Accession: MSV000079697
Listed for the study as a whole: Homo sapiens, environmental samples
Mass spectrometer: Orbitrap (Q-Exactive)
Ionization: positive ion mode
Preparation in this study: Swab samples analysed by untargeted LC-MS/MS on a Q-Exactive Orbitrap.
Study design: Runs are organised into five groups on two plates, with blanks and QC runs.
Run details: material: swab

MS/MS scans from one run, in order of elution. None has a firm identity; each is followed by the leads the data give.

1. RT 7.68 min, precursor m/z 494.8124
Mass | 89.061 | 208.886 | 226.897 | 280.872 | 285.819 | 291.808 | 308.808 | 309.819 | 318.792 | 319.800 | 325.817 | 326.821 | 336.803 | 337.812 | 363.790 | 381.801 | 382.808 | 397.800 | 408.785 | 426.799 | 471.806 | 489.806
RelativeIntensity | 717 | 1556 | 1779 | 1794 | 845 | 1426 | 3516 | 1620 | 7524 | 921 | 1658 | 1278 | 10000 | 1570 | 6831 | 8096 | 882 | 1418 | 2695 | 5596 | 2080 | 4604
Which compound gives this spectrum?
Reads as inorganic or metal-containing ion.

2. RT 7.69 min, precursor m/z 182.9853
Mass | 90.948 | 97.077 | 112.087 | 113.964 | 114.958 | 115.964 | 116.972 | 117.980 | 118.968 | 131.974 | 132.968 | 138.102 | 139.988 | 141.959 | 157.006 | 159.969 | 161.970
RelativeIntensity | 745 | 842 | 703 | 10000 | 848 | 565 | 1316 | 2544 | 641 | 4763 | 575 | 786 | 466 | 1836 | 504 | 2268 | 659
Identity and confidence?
Reads as inorganic or metal-containing ion.

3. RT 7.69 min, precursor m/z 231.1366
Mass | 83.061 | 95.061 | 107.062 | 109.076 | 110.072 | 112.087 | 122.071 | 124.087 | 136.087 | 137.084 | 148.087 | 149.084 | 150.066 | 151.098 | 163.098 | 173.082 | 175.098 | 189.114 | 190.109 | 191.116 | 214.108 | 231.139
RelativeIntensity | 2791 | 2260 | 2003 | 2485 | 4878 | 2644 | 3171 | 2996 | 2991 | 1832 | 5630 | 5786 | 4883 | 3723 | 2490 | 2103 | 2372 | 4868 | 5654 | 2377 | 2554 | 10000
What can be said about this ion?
Fragments with one fitting formula: 124.087 C6H10N3+, 122.071 C6H8N3+, 110.072 C5H8N3+. No confident formula. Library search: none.

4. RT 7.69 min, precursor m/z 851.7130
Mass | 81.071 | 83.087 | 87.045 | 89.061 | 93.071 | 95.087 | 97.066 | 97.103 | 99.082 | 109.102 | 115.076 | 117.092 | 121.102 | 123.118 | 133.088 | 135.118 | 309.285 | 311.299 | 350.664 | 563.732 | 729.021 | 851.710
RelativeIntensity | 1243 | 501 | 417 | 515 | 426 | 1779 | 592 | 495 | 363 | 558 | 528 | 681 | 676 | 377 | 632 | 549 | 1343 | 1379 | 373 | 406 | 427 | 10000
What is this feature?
The ion is C53H96NaO6+. A better scan would help confirm this.

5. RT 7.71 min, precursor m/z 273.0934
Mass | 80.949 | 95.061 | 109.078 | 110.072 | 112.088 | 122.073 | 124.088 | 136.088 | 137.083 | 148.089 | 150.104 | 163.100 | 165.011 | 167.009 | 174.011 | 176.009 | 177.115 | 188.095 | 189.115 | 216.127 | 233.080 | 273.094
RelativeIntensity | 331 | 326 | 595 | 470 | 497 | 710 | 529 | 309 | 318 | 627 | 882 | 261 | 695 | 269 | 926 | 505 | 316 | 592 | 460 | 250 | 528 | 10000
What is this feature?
No confident formula. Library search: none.

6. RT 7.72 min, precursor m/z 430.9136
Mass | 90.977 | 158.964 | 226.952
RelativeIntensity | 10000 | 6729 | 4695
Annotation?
Likely salt cluster ion: C6H6O12Na7+.

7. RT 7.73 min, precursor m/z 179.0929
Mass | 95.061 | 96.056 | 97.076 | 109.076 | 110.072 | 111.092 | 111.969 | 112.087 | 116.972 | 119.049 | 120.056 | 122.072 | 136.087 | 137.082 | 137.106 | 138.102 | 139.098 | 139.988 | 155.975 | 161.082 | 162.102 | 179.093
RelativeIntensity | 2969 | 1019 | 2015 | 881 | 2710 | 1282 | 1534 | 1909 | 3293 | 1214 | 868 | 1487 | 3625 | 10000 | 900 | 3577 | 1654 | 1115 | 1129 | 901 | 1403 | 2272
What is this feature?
Mass differences fit C2H2O to 137.082, HNCO to 136.087. Peaks explained: 137.082 C6H9N4+, 136.087 C7H10N3+, 95.061 C5H7N2+. Likely formula C8H10N4O ([M+H]+, ion C8H11N4O+).

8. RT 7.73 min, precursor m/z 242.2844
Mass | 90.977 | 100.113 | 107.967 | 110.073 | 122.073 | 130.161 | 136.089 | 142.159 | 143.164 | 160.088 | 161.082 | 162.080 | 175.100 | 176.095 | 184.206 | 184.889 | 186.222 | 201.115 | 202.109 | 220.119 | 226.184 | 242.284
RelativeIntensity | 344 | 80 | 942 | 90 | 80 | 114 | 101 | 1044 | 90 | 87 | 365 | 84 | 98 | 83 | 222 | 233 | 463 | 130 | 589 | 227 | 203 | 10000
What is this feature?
Mass differences fit C4H8 to 186.222. Assigned ions: 186.222 C12H28N+, 184.206 C12H26N+, 142.159 C9H20N+, 100.113 C6H14N+. The ion is C16H36N+.
